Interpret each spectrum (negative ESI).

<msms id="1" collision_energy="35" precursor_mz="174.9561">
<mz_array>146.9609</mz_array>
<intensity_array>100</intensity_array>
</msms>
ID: Likely inorganic or metal-containing ion. (p = 0.80).

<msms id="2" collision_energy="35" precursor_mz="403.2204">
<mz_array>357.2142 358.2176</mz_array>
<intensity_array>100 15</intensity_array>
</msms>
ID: Best ion formula, uncertain: C17H31N4O7-. (p = 0.53).
Fragment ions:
  357.2142 = C16H29N4O5- (CH2O2 lost)

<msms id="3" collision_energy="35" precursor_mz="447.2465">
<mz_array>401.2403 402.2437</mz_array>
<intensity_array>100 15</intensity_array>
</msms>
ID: Composition C19H35N4O8-; not identified further. This ion alone may not settle the call. (p = 0.96).
Fragment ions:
  401.2403 = C18H33N4O6- (CH2O2 lost)

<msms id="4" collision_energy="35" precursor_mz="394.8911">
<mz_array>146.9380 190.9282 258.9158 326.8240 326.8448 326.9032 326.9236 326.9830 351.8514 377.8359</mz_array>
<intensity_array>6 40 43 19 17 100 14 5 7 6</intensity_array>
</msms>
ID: Likely inorganic or metal-containing ion. (p = 0.80).

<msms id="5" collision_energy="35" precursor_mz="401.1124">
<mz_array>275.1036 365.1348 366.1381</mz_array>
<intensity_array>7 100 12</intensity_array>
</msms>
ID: Likely formula C17H22N2O7 ([M+Cl]-, ion C17H22ClN2O7-). This ion alone may not settle the call. (p = 0.83).
Fragment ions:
  365.1348 = C17H21N2O7- (HCl lost)
  275.1036 = C14H15N2O4-

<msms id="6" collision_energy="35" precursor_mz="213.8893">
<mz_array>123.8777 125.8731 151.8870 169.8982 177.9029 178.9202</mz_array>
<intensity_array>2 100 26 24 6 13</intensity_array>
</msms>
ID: Likely inorganic or metal-containing ion. (p = 0.80).

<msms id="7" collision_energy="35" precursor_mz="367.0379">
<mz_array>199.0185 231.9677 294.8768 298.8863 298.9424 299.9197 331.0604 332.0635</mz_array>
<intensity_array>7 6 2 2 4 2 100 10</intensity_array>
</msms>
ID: Best ion formula, uncertain: C12H16ClN2O7S-. This ion alone may not settle the call. (p = 0.72).
Fragment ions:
  331.0604 = C12H15N2O7S- (HCl lost)
  199.0185 = C7H7N2O3S-

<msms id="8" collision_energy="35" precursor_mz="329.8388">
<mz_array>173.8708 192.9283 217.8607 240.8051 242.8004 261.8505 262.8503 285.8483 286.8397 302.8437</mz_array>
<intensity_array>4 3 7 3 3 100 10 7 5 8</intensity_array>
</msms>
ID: Likely inorganic or metal-containing ion. (p = 0.80).

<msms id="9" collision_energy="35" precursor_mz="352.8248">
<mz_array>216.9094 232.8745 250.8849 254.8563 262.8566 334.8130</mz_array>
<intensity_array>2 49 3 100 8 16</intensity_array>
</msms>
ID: Likely inorganic or metal-containing ion. (p = 0.80).

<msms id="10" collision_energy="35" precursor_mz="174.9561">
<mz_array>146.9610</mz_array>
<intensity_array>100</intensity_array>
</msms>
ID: Probably not a sample metabolite as such: calcium adduct ion, CaC3H3O6-. (p = 0.89).

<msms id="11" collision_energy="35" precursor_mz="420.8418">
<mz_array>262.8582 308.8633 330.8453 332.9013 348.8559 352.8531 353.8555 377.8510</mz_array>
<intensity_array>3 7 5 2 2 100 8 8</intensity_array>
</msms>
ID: Likely inorganic or metal-containing ion. (p = 0.80).

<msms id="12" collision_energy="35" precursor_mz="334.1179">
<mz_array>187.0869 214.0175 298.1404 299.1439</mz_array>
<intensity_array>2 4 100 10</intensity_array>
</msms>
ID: Best ion formula, uncertain: C13H21ClN3O5-. (p = 0.69).
Fragment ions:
  298.1404 = C13H20N3O5- (HCl lost)
Ranked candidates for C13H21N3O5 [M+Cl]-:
  CC(NC(=O)C(NC(=O)C1CCC(=O)N1)C(C)C)C(=O)O (in silico): 10%
  none of these: 90%

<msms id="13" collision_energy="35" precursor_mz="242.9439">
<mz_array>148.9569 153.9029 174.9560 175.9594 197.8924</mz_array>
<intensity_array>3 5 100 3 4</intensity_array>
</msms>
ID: Likely inorganic or metal-containing ion. (p = 0.65).

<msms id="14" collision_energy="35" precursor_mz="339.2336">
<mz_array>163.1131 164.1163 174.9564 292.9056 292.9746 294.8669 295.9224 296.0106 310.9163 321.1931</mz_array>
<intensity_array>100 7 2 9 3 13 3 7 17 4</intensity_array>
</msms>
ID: Likely formula C23H32O2 ([M-H]-, ion C23H31O2-). (p = 0.83).
Fragment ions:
  163.1131 = C11H15O-
Ranked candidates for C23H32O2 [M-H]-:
  2,2`-Methylenebis(6-tert-butyl-p-cresol), Cc1cc(Cc2cc(C)cc(C(C)(C)C)c2O)c(O)c(C(C)(C)C)c1: 44%
  none of these: 56%

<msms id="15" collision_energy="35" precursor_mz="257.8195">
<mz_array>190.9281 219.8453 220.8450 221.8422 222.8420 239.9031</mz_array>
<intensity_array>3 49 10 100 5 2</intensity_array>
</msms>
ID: Likely inorganic or metal-containing ion. (p = 0.80).

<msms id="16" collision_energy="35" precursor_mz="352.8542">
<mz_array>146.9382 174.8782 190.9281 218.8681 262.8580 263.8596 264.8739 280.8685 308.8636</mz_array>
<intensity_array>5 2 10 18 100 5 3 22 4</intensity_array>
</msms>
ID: Likely inorganic or metal-containing ion. (p = 0.80).

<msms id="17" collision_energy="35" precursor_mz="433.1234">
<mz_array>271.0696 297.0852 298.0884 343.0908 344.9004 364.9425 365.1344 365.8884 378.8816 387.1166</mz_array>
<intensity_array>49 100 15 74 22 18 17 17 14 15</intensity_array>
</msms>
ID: Best ion formula, uncertain: C18H22N2NaO9-. This ion alone may not settle the call. (p = 0.89).
Fragment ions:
  387.1166 = C17H20N2NaO7- (CH2O2 lost)
  365.1344 = C17H21N2O7- (CHNaO2 lost)
  343.0908 = C15H16N2NaO6- (C3H6O3 lost)
  297.0852 = C14H14N2NaO4-
  271.0696 = C12H12N2NaO4-

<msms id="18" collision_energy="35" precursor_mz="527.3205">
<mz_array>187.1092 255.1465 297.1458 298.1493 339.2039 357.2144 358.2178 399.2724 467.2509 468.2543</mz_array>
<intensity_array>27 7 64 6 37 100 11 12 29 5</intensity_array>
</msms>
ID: Best ion formula, uncertain: C24H43N6O7-. (p = 0.69).
Fragment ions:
  467.2509 = C22H35N4O7- (C2H8N2 lost)
  399.2724 = C18H35N6O4-
  357.2144 = C16H29N4O5-
  339.2039 = C16H27N4O4-
  297.1458 = C14H21N2O5-
  255.1465 = C11H19N4O3-
  187.1092 = C8H15N2O3-

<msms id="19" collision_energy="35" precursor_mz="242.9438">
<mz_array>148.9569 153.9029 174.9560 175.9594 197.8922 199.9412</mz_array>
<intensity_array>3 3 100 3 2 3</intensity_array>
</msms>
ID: Likely inorganic or metal-containing ion. (p = 0.65).

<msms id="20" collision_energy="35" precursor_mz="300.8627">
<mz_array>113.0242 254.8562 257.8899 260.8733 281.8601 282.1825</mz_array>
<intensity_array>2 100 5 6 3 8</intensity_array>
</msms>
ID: Likely inorganic or metal-containing ion. (p = 0.80).

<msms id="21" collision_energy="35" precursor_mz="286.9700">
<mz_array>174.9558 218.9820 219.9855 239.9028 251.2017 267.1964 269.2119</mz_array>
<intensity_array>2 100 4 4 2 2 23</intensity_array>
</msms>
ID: Likely inorganic or metal-containing ion. (p = 0.80).

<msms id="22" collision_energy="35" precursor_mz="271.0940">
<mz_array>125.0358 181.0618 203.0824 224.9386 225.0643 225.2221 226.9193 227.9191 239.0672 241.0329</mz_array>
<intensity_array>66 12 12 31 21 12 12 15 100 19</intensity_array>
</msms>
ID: [M-H]- of C11H16N2O6; best candidate, uncertain: 2'-O-Methyl-5-methyluridine, COC1C(O)C(CO)OC1n1cc(C)c(=O)[nH]c1=O. (p = 0.54).
Fragment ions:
  239.0672 = C10H11N2O5- (CH4O lost)
  225.0643 = C10H11NO5-•
  181.0618 = C8H9N2O3- (C3H6O3 lost)
  125.0358 = C5H5N2O2-
Ranked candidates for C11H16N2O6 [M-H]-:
  2'-O-Methyl-5-methyluridine, COC1C(O)C(CO)OC1n1cc(C)c(=O)[nH]c1=O: 54%
  none of these: 46%

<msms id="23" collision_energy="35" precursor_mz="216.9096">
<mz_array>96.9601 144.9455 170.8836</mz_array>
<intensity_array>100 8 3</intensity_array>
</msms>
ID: Likely inorganic or metal-containing ion. (p = 0.80).

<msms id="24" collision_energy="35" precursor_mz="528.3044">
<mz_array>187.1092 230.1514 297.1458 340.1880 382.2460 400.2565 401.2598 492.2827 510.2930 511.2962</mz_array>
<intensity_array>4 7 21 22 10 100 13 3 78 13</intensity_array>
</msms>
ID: Likely formula C24H43N5O8 ([M-H]-, ion C24H42N5O8-). (p = 0.81).
Fragment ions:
  510.2930 = C24H40N5O7- (H2O lost)
  400.2565 = C18H34N5O5-
  382.2460 = C18H32N5O4-
  340.1880 = C16H26N3O5-
  297.1458 = C14H21N2O5-
  230.1514 = C10H20N3O3-
  187.1092 = C8H15N2O3-

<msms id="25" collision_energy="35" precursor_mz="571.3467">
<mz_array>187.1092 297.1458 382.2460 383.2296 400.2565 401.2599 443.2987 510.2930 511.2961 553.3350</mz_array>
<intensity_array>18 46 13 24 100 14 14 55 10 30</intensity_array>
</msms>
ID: Likely formula C26H48N6O8 ([M-H]-, ion C26H47N6O8-). (p = 0.78).
Fragment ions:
  553.3350 = C26H45N6O7- (H2O lost)
  510.2930 = C24H40N5O7- (C2H7NO lost)
  443.2987 = C20H39N6O5-
  400.2565 = C18H34N5O5-
  383.2296 = C18H31N4O5-
  382.2460 = C18H32N5O4-
  297.1458 = C14H21N2O5-
  187.1092 = C8H15N2O3-

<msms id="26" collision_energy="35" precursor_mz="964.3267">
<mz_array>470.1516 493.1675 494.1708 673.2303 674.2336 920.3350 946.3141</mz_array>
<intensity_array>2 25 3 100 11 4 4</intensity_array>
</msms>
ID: [M-H]- of C36H59N3O27; a weak lead is CC(=O)NC1C(O)CC(OCC2OC(O)C(NC(C)=O)C(OC3OC(CO)C(O)C(OC4(C(=O)O)CC(O)C(NC(C)=O)C(C(O)C(O)CO)O4)C3O)C2O)(C(=O)O)OC1C(O)C(O)CO or something close to it. (p = 0.52).
Fragment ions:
  673.2303 = C25H41N2O19-
  493.1675 = C19H29N2O13-
Ranked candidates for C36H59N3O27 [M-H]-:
  CC(=O)NC1C(O)CC(OCC2OC(O)C(NC(C)=O)C(OC3OC(CO)C(O)C(OC4(C(=O)O)CC(O)C(NC(C)=O)C(C(O)C(O)CO)O4)C3O)C2O)(C(=O)O)OC1C(O)C(O)CO: 15%
  Disialosyl galactosyl globoside, CC(=O)NC(C=O)C(OC1OC(CO)C(O)C(OC2(C(=O)O)CC(O)C(NC(C)=O)C(C(O)C(O)CO)O2)C1O)C(O)C(O)COC1(C(=O)O)CC(O)C(NC(C)=O)C(C(O)C(O)CO)O1: 7%
  CC(=O)NC1C(O)CC(OCC2OC(O)C(NC(C)=O)C(OC3OC(CO)C(OC4(C(=O)O)CC(O)C(NC(C)=O)C(C(O)C(O)CO)O4)C(O)C3O)C2O)(C(=O)O)OC1C(O)C(O)CO: 4%
  CC(=O)NC1C(O)CC(OCC2OC(O)C(NC(C)=O)C(OC3OC(CO)C(O)C(O)C3OC3(C(=O)O)CC(O)C(NC(C)=O)C(C(O)C(O)CO)O3)C2O)(C(=O)O)OC1C(O)C(O)CO: 4%
  CC(=O)NC1C(O)CC(OCC2OC(OC3C(O)C(COC4(C(=O)O)CC(O)C(NC(C)=O)C(C(O)C(O)CO)O4)OC(O)C3NC(C)=O)C(O)C(O)C2O)(C(=O)O)OC1C(O)C(O)CO: 4%
  none of these: 66%

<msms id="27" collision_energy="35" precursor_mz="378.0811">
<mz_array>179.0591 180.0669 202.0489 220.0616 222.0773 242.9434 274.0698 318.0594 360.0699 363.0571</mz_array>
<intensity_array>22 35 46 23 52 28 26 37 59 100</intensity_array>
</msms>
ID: Best ion formula, uncertain: C21H16NO4S-. (p = 0.56).
Fragment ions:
  363.0571 = C20H13NO4S-•
  360.0699 = C21H14NO3S- (H2O lost)
  318.0594 = C19H12NO2S- (C2H4O2 lost)
  274.0698 = C18H12NS-
  220.0616 = C11H10NO4-
  180.0669 = C9H10NO3-
  179.0591 = C9H9NO3-•

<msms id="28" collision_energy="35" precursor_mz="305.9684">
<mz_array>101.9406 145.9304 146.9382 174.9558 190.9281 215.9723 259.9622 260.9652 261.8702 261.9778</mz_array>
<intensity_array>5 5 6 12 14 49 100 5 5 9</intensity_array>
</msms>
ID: Likely inorganic or metal-containing ion. (p = 0.65).

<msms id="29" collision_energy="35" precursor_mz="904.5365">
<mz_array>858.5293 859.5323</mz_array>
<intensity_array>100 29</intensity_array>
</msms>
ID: Best ion formula, uncertain: C49H79NO12P-. (p = 0.70).
Fragment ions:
  858.5293 = C48H77NO10P- (CH2O2 lost)

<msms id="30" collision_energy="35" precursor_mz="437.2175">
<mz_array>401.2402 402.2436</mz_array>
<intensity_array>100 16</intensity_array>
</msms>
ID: Likely formula C18H34N4O6 ([M+Cl]-, ion C18H34ClN4O6-). This ion alone may not settle the call. (p = 0.90).
Fragment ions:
  401.2402 = C18H33N4O6- (HCl lost)

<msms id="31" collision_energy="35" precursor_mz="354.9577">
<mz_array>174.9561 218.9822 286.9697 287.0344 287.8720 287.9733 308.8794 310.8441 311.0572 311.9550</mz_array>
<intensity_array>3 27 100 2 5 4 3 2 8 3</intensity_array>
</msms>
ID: Likely inorganic or metal-containing ion. (p = 0.80).

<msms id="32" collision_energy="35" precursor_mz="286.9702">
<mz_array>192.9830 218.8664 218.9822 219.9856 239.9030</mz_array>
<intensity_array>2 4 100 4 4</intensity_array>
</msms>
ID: Likely inorganic or metal-containing ion. (p = 0.80).

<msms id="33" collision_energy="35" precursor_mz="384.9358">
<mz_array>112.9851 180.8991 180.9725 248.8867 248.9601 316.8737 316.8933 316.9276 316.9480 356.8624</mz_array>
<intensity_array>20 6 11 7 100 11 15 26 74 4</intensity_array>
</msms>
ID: Likely inorganic or metal-containing ion. (p = 0.80).

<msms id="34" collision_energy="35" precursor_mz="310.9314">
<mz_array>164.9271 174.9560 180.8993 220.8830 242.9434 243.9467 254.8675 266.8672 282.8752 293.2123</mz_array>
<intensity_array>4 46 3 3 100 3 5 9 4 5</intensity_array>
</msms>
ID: Likely inorganic or metal-containing ion. (p = 0.80).
